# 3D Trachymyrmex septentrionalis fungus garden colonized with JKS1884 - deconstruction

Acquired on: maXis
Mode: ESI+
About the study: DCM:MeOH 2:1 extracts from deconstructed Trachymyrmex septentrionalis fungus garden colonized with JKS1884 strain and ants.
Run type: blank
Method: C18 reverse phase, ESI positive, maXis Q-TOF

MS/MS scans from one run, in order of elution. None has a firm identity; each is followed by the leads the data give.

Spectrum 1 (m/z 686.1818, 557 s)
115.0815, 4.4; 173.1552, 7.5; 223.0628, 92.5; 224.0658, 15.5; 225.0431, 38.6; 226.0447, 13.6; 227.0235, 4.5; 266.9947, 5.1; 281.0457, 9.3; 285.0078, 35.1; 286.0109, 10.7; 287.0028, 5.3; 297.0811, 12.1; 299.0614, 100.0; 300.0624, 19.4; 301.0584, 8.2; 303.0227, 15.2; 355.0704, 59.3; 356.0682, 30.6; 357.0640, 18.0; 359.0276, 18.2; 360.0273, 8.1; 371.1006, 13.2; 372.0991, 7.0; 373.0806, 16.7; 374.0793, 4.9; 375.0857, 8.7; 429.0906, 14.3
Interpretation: Likely siloxane background ion. Estimated probability 0.95.

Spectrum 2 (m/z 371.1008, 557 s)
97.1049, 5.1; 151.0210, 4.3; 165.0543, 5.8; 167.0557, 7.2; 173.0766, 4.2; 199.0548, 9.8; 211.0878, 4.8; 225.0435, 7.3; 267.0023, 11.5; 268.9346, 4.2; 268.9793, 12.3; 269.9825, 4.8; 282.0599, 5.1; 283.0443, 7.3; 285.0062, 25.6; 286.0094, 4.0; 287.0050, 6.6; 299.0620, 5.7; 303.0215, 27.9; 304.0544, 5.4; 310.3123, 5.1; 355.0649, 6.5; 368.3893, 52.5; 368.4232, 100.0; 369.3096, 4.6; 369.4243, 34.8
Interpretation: Likely siloxane background ion. Estimated probability 0.95.

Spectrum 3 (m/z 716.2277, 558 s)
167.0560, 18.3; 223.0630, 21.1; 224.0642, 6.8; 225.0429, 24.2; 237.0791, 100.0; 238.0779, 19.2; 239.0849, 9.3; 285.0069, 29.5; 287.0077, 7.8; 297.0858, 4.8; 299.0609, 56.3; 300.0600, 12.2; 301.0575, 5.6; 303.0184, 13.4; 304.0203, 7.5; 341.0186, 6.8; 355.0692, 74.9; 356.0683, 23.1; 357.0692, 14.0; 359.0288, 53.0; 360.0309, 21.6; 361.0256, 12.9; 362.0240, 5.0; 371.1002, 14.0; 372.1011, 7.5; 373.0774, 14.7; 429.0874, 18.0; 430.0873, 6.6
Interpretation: Likely siloxane background ion. Estimated probability 0.95.

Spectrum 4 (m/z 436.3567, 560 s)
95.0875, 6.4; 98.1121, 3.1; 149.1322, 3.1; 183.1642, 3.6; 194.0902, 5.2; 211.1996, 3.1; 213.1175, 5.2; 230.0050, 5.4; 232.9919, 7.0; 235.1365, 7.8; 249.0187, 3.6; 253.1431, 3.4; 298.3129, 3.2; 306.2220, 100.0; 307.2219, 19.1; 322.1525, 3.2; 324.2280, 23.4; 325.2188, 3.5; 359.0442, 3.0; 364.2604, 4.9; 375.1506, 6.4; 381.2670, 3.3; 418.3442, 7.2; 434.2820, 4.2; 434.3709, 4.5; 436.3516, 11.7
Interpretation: Tentative formulas, best first: C30H46NO+ (score 0.21, explains 23%).

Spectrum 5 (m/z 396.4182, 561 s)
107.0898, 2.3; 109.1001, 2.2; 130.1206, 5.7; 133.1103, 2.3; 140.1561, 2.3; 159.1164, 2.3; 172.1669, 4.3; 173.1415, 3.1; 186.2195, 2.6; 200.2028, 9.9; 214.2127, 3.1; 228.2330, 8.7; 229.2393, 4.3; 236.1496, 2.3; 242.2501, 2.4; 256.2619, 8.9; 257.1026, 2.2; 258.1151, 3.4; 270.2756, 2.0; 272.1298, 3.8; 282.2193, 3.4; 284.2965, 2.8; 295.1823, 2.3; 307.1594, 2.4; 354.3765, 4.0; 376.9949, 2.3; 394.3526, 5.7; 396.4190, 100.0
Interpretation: Best ion formula, uncertain: C26H54NO+.

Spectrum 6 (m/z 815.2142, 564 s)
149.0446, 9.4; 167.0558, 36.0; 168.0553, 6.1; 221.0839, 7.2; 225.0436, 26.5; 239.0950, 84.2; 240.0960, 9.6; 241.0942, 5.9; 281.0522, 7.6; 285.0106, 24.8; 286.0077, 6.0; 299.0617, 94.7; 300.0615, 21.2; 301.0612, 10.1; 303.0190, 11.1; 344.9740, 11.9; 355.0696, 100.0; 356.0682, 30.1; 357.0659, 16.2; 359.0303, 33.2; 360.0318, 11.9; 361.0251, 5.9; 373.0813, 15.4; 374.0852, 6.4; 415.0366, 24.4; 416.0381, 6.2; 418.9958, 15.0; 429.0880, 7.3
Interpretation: Likely siloxane background ion. Estimated probability 0.95.

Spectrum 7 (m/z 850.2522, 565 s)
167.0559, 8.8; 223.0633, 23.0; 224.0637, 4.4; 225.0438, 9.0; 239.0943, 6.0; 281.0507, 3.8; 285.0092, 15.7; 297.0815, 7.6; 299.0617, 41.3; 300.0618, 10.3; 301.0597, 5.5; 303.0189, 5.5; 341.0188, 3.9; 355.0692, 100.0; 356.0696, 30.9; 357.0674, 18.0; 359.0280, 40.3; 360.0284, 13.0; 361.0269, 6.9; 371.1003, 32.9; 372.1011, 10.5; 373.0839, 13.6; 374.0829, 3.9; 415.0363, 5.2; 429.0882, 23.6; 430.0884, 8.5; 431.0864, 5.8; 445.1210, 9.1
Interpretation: Likely siloxane background ion. Estimated probability 0.95.

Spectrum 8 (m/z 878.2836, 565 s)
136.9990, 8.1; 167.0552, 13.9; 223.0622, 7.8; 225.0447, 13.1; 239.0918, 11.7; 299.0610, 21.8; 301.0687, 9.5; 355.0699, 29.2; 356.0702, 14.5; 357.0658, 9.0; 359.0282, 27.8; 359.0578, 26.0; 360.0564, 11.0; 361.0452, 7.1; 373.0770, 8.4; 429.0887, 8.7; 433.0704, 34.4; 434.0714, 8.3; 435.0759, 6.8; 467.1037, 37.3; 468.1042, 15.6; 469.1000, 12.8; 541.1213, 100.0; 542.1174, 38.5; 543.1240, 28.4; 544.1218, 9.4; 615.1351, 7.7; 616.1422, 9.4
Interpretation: Likely siloxane background ion. A better scan would help confirm this. Estimated probability 0.93.

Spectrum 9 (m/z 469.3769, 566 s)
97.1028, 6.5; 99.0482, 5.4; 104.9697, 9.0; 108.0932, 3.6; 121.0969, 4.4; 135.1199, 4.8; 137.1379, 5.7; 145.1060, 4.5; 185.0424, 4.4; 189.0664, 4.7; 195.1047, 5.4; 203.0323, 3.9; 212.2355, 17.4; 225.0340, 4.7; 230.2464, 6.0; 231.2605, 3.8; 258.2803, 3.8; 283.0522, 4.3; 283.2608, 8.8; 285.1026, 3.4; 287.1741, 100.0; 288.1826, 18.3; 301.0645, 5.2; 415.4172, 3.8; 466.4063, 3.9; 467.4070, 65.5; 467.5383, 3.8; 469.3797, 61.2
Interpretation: Tentatively ditridecyl hydrogen phosphite, CCCCCCCCCCCCCOP(O)OCCCCCCCCCCCCC or a related isomer (C26H55O3P, [M+Na]+). Estimated probability 0.68.
Fragment ions: 469.3797: C26H55NaO3P+ precursor | 287.1741: C13H29NaO3P+ | 189.0664: C6H15NaO3P+
Chance of each structure for C26H55O3P [M+Na]+: ditridecyl hydrogen phosphite, CCCCCCCCCCCCCOP(O)OCCCCCCCCCCCCC 68% | not listed 32%

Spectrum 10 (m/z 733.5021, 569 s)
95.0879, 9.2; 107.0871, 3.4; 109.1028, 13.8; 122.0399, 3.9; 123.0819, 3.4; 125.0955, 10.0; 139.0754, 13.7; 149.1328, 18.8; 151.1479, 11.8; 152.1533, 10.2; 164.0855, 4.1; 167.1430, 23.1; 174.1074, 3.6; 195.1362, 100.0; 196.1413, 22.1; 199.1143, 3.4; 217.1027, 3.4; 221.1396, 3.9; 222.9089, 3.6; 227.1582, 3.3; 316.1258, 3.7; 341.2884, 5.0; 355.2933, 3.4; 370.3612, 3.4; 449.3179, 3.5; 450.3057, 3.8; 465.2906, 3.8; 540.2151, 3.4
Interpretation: Fragments with one fitting formula: 151.1479 C11H19+, 149.1328 C11H17+.

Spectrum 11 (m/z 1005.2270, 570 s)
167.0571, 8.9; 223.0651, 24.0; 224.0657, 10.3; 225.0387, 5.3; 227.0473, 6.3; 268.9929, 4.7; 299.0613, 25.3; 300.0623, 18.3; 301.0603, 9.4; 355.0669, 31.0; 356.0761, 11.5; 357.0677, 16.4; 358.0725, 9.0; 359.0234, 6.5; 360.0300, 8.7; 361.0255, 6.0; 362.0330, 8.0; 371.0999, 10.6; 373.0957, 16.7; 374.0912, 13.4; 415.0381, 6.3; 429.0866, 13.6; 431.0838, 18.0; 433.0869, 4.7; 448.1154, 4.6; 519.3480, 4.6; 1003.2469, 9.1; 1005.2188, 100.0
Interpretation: Likely siloxane background ion. Estimated probability 0.95.

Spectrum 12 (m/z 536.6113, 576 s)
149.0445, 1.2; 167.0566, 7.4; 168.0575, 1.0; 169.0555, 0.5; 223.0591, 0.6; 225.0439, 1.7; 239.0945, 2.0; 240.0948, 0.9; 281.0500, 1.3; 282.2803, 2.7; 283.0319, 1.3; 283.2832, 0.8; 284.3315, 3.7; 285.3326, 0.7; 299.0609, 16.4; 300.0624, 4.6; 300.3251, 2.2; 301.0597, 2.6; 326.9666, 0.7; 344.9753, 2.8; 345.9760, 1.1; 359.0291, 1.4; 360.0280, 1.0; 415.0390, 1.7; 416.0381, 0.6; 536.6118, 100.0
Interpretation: Likely siloxane background ion. Estimated probability 0.95.

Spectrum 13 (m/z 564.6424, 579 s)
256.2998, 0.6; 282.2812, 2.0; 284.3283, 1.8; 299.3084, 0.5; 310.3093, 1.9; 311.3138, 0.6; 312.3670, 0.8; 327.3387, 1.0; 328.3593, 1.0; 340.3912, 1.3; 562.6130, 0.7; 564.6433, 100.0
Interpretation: Composition C39H82N+; not identified further. A better scan would help confirm this.

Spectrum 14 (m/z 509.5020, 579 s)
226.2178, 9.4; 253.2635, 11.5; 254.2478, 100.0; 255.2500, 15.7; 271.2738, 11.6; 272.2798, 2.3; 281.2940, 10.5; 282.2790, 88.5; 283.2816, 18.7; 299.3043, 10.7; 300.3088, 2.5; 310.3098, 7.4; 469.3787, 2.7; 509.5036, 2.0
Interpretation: Tentatively N-[2-(tetradecanoylamino)ethyl]hexadecanamide, CCCCCCCCCCCCCCCC(=O)NCCNC(=O)CCCCCCCCCCCCC or a related isomer (C32H64N2O2, [M+H]+). Likely class: Fatty Acyls. Estimated probability 0.50.
Fragment ions: 509.5036: C32H65N2O2+ precursor | 310.3098: C20H40NO+ | 282.2790: C18H36NO+ | 281.2940: C18H37N2+ | 271.2738: C16H35N2O+ | 254.2478: C16H32NO+ | 253.2635: C16H33N2+ | 226.2178: C14H28NO+
Chance of each structure for C32H64N2O2 [M+H]+: N-[2-(tetradecanoylamino)ethyl]hexadecanamide, CCCCCCCCCCCCCCCC(=O)NCCNC(=O)CCCCCCCCCCCCC 50% | not listed 50%

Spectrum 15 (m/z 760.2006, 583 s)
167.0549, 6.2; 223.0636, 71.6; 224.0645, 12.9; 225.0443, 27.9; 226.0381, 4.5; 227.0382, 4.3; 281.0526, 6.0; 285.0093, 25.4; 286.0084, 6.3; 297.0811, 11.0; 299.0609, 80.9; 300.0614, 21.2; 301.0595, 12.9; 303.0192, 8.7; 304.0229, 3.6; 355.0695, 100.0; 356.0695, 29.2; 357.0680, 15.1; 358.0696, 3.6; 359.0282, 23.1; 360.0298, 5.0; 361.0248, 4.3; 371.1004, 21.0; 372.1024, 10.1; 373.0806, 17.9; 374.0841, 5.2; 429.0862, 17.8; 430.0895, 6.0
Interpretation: Likely siloxane background ion. Estimated probability 0.95.

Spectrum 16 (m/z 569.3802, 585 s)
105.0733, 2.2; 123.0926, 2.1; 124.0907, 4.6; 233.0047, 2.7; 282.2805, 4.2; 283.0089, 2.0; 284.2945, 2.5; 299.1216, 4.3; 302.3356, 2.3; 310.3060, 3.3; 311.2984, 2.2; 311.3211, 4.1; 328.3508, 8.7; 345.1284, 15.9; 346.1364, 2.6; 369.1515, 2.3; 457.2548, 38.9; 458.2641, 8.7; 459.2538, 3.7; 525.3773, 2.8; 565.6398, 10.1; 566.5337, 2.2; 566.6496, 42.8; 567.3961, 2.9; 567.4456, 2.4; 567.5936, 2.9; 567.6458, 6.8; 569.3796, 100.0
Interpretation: Best ion formula, uncertain: C33H54NaO6+.

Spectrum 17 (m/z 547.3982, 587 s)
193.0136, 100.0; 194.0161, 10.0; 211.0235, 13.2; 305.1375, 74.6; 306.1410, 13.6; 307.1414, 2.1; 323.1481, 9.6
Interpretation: Ion C33H55O6+, likely [M+H]+ of C33H54O6; structure open. Likely class: Benzene and substituted derivatives. Estimated probability 0.97.
Fragment ions: 323.1481: C17H23O6+ | 305.1375: C17H21O5+ | 211.0235: C9H7O6+ | 193.0136: C9H5O5+
Chance of each structure for C33H54O6 [M+H]+: Tris(2-ethylhexyl)trimellitate, CCCCC(CC)COC(=O)c1ccc(C(=O)OCC(CC)CCCC)c(C(=O)OCC(CC)CCCC)c1 27% | trioctyl benzene-1,2,4-tricarboxylate, CCCCCCCCOC(=O)c1ccc(C(=O)OCCCCCCCC)c(C(=O)OCCCCCCCC)c1 19% | tris(6-methylheptyl) benzene-1,2,4-tricarboxylate, CC(C)CCCCCOC(=O)c1ccc(C(=O)OCCCCCC(C)C)c(C(=O)OCCCCCC(C)C)c1 5% | trioctan-2-yl benzene-1,2,4-tricarboxylate, CCCCCCC(C)OC(=O)c1ccc(C(=O)OC(C)CCCCCC)c(C(=O)OC(C)CCCCCC)c1 4% | not listed 45%

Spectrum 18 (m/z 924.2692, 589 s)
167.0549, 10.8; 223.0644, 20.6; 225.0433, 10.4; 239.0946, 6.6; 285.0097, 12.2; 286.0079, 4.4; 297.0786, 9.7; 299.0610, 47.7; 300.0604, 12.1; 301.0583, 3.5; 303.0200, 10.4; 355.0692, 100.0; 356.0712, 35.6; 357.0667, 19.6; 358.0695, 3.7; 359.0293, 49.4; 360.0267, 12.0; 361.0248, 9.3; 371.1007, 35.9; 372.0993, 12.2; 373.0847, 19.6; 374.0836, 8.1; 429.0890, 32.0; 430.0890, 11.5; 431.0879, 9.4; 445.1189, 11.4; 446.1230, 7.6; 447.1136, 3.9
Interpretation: Likely siloxane background ion. Estimated probability 0.95.

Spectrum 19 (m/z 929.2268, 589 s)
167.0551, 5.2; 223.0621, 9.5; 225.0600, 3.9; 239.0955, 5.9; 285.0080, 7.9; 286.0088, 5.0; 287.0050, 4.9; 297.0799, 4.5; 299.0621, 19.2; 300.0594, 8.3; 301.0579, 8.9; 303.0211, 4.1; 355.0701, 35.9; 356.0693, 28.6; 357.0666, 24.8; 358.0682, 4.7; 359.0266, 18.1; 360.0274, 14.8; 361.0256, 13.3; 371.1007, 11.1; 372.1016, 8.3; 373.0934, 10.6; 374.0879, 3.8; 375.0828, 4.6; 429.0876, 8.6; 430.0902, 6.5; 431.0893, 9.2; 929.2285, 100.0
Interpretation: Likely siloxane background ion. Estimated probability 0.95.
